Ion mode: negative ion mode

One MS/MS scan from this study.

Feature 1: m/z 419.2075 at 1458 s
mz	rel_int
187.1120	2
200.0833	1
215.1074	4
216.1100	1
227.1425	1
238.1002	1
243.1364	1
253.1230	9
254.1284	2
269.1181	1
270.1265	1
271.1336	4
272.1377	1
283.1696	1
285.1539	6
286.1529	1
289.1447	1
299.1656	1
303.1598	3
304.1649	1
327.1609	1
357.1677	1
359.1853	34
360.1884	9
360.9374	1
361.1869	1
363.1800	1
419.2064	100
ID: Ion formula C23H31O7-; adduct and structure open.
